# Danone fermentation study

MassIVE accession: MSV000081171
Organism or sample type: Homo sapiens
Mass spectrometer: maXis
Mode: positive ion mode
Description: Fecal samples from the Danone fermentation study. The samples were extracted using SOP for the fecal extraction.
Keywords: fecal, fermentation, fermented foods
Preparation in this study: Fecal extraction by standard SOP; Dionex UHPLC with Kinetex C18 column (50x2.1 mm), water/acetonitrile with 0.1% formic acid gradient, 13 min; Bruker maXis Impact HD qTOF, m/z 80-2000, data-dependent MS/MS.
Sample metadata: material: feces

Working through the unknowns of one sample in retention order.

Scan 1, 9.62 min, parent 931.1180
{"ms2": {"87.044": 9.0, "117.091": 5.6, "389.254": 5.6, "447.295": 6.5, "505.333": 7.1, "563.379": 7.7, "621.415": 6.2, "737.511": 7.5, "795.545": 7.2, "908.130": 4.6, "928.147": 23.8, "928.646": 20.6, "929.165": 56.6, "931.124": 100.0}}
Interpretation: Fragments with one fitting formula: 117.091 C6H13O2+, 87.044 C4H7O2+.

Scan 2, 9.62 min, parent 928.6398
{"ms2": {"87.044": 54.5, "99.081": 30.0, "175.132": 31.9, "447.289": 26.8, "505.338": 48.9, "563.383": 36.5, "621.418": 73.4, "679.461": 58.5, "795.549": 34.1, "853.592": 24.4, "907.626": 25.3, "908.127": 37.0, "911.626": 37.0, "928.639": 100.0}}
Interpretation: Fragments with one fitting formula: 99.081 C6H11O+, 87.044 C4H7O2+.

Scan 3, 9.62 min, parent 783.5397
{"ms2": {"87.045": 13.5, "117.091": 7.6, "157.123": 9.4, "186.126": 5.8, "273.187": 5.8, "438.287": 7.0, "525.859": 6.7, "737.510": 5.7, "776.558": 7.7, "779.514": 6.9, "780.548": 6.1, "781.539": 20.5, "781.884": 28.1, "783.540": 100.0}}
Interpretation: Fragments with one fitting formula: 157.123 C9H17O2+, 117.091 C6H13O2+.

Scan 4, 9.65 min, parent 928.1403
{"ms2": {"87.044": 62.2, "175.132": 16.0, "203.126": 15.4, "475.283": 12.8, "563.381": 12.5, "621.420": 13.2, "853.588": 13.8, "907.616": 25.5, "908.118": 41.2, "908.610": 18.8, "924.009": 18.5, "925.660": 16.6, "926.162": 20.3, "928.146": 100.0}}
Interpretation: Fragments with one fitting formula: 87.044 C4H7O2+.

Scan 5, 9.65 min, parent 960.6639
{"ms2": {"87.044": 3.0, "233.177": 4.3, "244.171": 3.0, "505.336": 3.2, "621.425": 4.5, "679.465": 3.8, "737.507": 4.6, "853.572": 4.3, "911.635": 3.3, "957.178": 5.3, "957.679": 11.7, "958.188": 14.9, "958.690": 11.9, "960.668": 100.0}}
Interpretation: Fragments with one fitting formula: 87.044 C4H7O2+.

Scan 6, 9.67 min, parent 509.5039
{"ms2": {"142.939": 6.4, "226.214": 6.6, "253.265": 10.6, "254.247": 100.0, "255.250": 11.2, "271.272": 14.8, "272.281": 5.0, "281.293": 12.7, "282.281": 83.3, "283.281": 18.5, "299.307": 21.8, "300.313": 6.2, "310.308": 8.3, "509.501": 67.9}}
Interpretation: [M+H]+ of C32H64N2O2; a weak lead is N-[2-(tetradecanoylamino)ethyl]hexadecanamide, CCCCCCCCCCCCCCCC(=O)NCCNC(=O)CCCCCCCCCCCCC or something close to it. A better scan would help confirm this. (p = 0.62).
Peaks:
509.501 C32H65N2O2+ precursor
299.307 C18H39N2O+
281.293 C18H37N2+
254.247 C16H32NO+
253.265 C16H33N2+
Candidates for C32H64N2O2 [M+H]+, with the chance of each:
N-[2-(tetradecanoylamino)ethyl]hexadecanamide, CCCCCCCCCCCCCCCC(=O)NCCNC(=O)CCCCCCCCCCCCC: 0.62
something else: 0.38

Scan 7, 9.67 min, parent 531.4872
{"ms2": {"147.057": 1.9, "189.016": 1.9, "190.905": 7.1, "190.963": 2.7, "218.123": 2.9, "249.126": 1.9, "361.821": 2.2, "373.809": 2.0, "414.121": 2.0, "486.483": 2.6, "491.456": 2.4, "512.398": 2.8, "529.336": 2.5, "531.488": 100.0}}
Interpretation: Ion formula probably C32H64N2NaO2+. Another ion of the same compound would help confirm this.

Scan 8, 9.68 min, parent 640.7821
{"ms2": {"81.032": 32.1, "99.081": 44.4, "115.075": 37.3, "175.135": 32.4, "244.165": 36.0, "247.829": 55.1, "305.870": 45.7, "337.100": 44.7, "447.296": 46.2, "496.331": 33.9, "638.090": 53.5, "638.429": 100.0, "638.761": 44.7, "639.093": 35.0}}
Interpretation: Fragments with one fitting formula: 115.075 C6H11O2+, 99.081 C6H11O+.

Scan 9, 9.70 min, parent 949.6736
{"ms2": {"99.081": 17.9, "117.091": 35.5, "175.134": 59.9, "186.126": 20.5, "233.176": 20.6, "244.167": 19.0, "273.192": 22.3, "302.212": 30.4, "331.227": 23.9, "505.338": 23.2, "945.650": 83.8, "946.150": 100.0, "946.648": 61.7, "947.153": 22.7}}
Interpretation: Fragments with one fitting formula: 117.091 C6H13O2+, 99.081 C6H11O+.

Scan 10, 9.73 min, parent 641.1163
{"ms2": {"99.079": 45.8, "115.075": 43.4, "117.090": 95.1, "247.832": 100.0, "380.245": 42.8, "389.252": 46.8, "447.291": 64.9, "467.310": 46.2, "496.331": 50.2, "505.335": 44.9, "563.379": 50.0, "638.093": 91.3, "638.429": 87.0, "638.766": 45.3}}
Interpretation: Ion formula probably C30H25O16+. A better scan would help confirm this. Some main peaks are unassigned, so the spectrum may be mixed.

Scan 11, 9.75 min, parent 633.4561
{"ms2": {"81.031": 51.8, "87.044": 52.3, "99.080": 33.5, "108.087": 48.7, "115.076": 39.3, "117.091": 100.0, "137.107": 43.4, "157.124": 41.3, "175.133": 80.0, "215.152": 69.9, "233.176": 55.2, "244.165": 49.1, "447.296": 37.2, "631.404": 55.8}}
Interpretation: Fragments with one fitting formula: 137.107 C8H13N2+, 117.091 C6H13O2+, 99.080 C6H11O+, 87.044 C4H7O2+.

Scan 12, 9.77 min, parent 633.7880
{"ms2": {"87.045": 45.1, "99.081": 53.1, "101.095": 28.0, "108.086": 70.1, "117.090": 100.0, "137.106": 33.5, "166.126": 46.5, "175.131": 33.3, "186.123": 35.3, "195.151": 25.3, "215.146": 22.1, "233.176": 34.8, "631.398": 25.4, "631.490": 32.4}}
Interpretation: Fragments with one fitting formula: 137.106 C8H13N2+, 99.081 C6H11O+, 87.045 C4H7O2+.

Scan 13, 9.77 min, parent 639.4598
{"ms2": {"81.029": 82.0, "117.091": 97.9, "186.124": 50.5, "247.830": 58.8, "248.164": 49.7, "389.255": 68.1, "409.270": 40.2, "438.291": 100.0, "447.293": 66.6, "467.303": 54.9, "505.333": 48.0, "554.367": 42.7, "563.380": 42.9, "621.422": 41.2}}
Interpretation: Fragments with one fitting formula: 117.091 C6H13O2+.

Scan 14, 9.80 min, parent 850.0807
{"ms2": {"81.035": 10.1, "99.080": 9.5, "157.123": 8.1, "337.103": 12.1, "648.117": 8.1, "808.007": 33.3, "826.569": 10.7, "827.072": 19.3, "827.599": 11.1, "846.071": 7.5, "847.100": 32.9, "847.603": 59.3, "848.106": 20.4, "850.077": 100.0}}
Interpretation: Fragments with one fitting formula: 157.123 C9H17O2+.

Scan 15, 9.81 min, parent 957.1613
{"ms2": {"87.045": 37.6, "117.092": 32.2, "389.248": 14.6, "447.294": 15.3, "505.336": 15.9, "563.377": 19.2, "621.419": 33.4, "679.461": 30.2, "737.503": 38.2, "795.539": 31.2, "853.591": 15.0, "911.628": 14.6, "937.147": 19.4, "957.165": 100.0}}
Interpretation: Fragments with one fitting formula: 117.092 C6H13O2+, 87.045 C4H7O2+.

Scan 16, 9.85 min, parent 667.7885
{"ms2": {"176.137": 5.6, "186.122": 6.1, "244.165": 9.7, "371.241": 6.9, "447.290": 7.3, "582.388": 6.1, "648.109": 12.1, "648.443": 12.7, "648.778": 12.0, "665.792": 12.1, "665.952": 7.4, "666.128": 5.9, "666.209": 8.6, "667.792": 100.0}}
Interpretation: Reads as inorganic or metal-containing ion. A better scan would help confirm this. (p = 0.62)

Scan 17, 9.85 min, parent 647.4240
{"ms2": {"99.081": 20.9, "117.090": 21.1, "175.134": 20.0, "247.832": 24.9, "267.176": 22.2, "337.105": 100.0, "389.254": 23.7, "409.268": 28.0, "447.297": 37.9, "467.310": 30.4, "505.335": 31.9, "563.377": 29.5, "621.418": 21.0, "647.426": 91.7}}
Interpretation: Fragments with one fitting formula: 99.081 C6H11O+.

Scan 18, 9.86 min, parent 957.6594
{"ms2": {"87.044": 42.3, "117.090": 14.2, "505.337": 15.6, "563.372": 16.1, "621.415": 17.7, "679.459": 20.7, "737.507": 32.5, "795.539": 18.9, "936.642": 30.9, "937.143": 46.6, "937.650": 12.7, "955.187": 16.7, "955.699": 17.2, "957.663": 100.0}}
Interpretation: Precursor loses HF to 937.650. Fragments with one fitting formula: 87.044 C4H7O2+.

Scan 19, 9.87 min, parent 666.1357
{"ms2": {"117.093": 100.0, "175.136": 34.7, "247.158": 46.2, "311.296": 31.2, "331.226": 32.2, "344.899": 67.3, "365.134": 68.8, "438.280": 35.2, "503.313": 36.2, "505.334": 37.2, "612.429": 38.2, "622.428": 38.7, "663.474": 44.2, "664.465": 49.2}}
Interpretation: Ion formula probably C21H30N7O14P2+. A better scan would help confirm this. Some main peaks are unassigned, so the spectrum may be mixed.

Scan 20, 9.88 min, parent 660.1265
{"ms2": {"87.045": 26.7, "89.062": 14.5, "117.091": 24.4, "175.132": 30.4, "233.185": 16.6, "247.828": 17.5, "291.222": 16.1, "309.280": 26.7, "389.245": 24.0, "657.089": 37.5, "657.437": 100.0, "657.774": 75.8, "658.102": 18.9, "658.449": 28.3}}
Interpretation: Fragments with one fitting formula: 117.091 C6H13O2+, 87.045 C4H7O2+.

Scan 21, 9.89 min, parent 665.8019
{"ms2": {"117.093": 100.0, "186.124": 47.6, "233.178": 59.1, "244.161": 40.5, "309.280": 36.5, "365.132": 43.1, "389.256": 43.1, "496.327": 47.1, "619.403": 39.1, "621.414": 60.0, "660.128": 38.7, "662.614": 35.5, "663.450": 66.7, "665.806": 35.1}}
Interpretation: Reads as inorganic or metal-containing ion. A better scan would help confirm this. (p = 0.77)

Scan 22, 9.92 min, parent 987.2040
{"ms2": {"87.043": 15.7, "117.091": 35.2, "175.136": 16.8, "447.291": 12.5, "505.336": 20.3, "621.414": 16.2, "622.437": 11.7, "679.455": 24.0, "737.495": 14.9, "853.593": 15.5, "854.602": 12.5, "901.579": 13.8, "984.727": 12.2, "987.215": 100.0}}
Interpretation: Fragments with one fitting formula: 117.091 C6H13O2+, 87.043 C4H7O2+.

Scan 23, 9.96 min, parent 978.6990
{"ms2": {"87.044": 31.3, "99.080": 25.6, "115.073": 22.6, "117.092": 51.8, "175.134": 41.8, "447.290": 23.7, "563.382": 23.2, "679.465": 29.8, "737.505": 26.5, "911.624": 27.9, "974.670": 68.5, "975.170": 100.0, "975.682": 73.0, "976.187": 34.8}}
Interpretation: Fragments with one fitting formula: 87.044 C4H7O2+.

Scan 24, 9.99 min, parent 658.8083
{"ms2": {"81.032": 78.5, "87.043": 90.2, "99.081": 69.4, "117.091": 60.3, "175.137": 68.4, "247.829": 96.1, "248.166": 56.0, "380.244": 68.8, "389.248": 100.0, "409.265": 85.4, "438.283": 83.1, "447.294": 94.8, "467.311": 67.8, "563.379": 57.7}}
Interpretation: Fragments with one fitting formula: 117.091 C6H13O2+, 99.081 C6H11O+, 87.043 C4H7O2+.

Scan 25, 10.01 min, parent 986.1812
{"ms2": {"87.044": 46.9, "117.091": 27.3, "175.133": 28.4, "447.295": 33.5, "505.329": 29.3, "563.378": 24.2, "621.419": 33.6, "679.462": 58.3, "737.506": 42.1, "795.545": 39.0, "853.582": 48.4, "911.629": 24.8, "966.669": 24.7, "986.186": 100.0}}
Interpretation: Fragments with one fitting formula: 87.044 C4H7O2+.

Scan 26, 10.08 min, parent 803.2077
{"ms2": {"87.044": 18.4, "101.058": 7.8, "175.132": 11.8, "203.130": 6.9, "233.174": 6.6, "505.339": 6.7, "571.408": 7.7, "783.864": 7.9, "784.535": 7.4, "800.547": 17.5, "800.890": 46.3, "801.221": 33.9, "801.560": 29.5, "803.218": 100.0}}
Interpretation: Fragments with one fitting formula: 87.044 C4H7O2+.

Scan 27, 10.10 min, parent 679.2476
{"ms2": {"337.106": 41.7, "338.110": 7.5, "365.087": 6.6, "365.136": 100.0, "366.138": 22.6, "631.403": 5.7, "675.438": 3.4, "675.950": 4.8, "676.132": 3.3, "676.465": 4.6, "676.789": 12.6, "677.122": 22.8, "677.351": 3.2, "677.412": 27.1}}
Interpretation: Unknown.

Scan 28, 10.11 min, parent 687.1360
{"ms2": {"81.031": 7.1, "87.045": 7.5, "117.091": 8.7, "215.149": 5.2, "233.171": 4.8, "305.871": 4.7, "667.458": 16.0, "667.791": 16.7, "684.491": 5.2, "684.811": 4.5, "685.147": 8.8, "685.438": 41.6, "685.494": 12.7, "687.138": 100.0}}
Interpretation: Fragments with one fitting formula: 117.091 C6H13O2+, 87.045 C4H7O2+.

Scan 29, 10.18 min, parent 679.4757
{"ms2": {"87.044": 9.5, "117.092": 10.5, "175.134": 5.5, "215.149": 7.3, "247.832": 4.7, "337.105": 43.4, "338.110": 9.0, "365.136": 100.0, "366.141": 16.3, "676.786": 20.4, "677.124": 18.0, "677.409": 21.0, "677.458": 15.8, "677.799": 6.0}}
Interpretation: Fragments with one fitting formula: 117.092 C6H13O2+, 87.044 C4H7O2+.
